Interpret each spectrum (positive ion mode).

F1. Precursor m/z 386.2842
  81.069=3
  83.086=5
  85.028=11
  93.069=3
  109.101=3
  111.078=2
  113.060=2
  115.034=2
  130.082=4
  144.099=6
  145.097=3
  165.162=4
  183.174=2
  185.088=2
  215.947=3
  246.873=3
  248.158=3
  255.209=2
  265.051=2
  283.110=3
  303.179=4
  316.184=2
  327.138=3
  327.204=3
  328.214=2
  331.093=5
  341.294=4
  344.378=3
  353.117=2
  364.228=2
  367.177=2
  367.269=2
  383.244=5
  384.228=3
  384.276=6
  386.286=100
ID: Small ions: 113.060 C6H9O2+, 109.101 C8H13+, 83.086 C6H11+. Elutes at 287 s.

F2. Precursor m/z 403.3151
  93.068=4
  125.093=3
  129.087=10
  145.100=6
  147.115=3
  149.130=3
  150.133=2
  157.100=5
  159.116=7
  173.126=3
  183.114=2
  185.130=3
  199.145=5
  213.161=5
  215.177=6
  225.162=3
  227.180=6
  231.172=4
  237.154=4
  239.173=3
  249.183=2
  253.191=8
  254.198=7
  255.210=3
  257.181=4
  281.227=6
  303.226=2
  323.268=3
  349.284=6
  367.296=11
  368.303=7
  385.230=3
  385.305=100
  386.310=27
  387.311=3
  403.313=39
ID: Best ion formula, uncertain: C21H43N2O5+. This scan alone may not settle the call. Confidence 0.72. Elutes at 267 s.
Peak formulas, by exact mass: 145.100: C11H13+ | 159.116: C12H15+ | 199.145: C10H19N2O2+ | 213.161: C11H21N2O2+ | 349.284: C21H37N2O2+ (3 H2O lost) | 367.296: C21H39N2O3+ (2 H2O lost) | 385.305: C21H41N2O4+ (H2O lost) | 403.313: precursor

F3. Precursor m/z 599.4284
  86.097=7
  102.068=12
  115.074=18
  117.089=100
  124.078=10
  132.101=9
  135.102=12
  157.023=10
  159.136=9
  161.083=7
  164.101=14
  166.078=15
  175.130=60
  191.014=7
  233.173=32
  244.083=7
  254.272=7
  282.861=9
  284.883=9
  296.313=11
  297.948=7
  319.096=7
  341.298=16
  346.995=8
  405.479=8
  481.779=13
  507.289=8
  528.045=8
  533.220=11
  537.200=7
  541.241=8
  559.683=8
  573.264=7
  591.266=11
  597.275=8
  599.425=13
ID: Small ions: 135.102 C6H15O3+, 86.097 C5H12N+. Elutes at 292 s.

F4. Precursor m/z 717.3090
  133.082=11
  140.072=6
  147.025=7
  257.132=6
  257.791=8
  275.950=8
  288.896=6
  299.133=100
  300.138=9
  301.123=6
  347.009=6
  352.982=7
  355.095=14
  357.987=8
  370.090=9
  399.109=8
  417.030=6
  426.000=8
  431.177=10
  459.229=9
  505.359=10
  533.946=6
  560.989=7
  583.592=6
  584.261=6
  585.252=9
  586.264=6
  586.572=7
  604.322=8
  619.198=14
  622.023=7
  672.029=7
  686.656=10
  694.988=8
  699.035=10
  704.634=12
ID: Best ion formula, uncertain: C38H45N4O10+. This scan alone may not settle the call. Confidence 0.68. Elutes at 306 s.
Peak formulas, by exact mass: 257.132: C20H17+ | 417.030: C16H9N4O10+ | 586.264: C31H40NO10+
Structure candidates for C38H44N4O10 [M+H]+, most likely first: C=CC1=C(C)C(=Cc2[nH]c(Cc3[nH]c(C=C4NC(=O)C(C)=C4C=C)c(C)c3CCC(=O)O)c(CCC(=O)OC3OCC(O)C(O)C3O)c2C)NC1=O (25%) | none of these (75%)

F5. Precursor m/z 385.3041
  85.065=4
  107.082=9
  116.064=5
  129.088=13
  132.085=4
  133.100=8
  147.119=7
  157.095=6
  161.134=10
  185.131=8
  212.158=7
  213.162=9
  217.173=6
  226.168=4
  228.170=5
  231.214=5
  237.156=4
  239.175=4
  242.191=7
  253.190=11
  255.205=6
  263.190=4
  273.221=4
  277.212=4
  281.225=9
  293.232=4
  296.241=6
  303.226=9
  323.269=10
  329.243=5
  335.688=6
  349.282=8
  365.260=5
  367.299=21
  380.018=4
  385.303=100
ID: Losses from the precursor: 2 H2O to 349.282. Small ions: 161.134 C12H17+. Elutes at 267 s.

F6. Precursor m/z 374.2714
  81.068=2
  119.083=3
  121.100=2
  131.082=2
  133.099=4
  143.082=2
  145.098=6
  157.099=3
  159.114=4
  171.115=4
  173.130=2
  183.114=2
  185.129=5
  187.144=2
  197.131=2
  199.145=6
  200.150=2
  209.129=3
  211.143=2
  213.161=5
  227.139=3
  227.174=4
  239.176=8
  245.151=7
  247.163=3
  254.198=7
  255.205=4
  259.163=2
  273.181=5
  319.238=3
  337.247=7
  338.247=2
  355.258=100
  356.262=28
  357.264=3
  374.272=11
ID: Best ion formula, uncertain: C23H36NO3+. This scan alone may not settle the call. Much of the strong signal is not assigned to this ion. Elutes at 272 s.

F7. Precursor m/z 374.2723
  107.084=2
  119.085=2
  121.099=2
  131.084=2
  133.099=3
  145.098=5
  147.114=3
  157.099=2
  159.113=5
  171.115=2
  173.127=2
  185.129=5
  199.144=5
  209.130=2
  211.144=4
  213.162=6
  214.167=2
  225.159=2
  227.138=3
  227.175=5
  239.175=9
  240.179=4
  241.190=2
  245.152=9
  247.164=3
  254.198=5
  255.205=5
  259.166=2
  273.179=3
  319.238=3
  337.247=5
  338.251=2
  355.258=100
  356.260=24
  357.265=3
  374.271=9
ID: Best ion formula, uncertain: C23H36NO3+. This scan alone may not settle the call. Much of the strong signal is not assigned to this ion. Elutes at 273 s.

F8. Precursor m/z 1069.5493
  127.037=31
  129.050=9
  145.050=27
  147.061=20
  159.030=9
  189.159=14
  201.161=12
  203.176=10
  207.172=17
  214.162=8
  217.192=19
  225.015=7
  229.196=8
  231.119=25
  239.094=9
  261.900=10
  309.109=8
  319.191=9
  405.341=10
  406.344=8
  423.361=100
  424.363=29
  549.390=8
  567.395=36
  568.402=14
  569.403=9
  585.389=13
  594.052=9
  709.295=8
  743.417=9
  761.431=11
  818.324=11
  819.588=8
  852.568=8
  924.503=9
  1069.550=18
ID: The ion is C54H85O21+. This scan alone may not settle the call. Much of the strong signal is not assigned to this ion. Elutes at 294 s.

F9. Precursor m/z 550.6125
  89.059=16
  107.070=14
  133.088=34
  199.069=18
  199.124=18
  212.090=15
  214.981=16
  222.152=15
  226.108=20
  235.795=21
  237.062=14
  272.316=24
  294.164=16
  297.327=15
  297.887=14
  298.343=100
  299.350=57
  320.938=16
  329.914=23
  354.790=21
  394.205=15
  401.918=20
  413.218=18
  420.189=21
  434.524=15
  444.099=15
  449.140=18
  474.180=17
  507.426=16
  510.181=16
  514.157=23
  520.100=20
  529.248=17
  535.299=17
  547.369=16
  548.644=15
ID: Small ions: 107.070 C4H11O3+, 89.059 C4H9O2+. Commonly read as 89.059 (polyethylene glycol unit), though other structures fit. Elutes at 293 s.

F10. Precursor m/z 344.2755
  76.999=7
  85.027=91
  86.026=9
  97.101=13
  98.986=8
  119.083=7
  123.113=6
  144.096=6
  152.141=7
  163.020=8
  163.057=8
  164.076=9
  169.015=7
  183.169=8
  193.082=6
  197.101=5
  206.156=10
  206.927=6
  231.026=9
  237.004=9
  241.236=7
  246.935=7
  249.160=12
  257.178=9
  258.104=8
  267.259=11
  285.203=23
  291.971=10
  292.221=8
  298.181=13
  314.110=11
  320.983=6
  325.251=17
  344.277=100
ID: Losses from the precursor: C3H9N to 285.203. Small ions: 97.101 C7H13+. Elutes at 296 s.

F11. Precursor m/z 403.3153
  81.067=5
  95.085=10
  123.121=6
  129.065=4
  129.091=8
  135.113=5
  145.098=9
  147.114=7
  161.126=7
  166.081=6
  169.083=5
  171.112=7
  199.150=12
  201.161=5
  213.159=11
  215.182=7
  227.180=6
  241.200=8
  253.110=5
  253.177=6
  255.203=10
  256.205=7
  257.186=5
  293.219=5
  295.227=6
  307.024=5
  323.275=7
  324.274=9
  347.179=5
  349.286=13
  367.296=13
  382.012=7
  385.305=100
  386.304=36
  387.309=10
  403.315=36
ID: Best ion formula, uncertain: C21H43N2O5+. This scan alone may not settle the call. Confidence 0.71. Elutes at 268 s.
Peak formulas, by exact mass: 95.085: C7H11+ | 129.065: C5H9N2O2+ | 129.091: C7H13O2+ | 135.113: C5H15N2O2+ | 145.098: C6H13N2O2+ | 147.114: C6H15N2O2+ | 169.083: C4H13N2O5+ | 171.112: C8H15N2O2+ | 213.159: C11H21N2O2+ | 253.177: C10H25N2O5+ | 256.205: C18H26N+ | 257.186: C13H25N2O3+ | 295.227: C18H31O3+ | 349.286: C21H37N2O2+ (3 H2O lost) | 367.296: C21H39N2O3+ (2 H2O lost) | 385.305: C21H41N2O4+ (H2O lost) | 403.315: precursor

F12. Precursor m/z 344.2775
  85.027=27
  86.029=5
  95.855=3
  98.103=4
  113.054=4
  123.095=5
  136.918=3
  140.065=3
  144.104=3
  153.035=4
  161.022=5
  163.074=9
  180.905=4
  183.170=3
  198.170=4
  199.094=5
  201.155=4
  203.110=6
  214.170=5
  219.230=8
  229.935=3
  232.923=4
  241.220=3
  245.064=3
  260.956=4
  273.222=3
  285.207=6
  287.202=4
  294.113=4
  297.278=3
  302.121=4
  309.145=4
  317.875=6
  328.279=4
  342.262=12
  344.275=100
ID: Candidate ion formulas, none certain: C19H38NO4+ (score 0.14, explains 38%). Elutes at 296 s.

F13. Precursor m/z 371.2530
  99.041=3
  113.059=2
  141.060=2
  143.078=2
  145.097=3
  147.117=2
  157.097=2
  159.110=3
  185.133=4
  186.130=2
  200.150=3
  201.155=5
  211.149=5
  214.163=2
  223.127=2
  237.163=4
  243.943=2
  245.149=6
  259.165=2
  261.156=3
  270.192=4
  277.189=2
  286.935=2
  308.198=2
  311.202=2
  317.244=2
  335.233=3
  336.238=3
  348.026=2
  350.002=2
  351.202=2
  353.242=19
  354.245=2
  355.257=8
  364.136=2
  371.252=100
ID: Best ion formula, uncertain: C19H35N2O5+. This scan alone may not settle the call. Confidence 0.72. Elutes at 270 s.
Peak formulas, by exact mass: 113.059: C6H9O2+ | 145.097: C6H13N2O2+ | 147.117: C11H15+ | 157.097: C7H13N2O2+ | 185.133: C14H17+ | 211.149: C16H19+ | 223.127: C8H19N2O5+ | 237.163: C18H21+ | 245.149: C11H21N2O4+ | 259.165: C12H23N2O4+ | 317.244: C16H33N2O4+ (C3H2O lost) | 335.233: C19H31N2O3+ (2 H2O lost) | 353.242: C19H33N2O4+ (H2O lost) | 371.252: precursor

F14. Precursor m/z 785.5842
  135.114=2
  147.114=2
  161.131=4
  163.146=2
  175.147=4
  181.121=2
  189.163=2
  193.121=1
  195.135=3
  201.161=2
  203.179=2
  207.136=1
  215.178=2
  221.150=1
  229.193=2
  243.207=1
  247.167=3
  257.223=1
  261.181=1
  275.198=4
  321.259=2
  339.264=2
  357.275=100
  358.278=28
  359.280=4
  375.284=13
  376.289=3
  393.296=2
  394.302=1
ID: Best ion formula, uncertain: C48H79O8+. The selected precursor is its M+2 isotope peak. Elutes at 311 s.

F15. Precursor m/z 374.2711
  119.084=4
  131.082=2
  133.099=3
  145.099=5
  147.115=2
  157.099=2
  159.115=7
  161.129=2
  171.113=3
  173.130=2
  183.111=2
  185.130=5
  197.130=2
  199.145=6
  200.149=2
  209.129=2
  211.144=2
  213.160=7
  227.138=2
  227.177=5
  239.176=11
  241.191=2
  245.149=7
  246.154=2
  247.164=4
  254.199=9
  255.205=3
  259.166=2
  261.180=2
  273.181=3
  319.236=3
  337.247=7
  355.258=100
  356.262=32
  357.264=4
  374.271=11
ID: Best ion formula, uncertain: C23H36NO3+. This scan alone may not settle the call. Much of the strong signal is not assigned to this ion. Elutes at 272 s.

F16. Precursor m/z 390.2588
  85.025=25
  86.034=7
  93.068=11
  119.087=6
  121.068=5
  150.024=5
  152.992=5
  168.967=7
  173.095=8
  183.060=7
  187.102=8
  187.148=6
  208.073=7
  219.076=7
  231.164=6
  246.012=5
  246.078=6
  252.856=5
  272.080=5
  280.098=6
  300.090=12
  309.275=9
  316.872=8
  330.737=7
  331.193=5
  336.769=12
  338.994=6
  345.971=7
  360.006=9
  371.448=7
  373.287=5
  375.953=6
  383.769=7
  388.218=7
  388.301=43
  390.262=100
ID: Best ion formula, uncertain: C21H37NNaO4+. This ion alone may not settle the call. Elutes at 298 s.

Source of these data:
Organism: Homo sapiens
Instrument: impact
Study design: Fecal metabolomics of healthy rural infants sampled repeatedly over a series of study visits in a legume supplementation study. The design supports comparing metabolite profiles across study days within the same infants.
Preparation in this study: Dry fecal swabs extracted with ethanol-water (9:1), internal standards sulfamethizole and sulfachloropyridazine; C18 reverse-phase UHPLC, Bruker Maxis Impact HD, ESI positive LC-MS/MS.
Run details: time: day 2; method: C18 reverse phase, ESI positive, Maxis Impact HD; material: feces; clinical group: healthy; extract: ethanol-water (9:1)
Title: Malawi Legume Study
Keywords: Stool, metabolomics
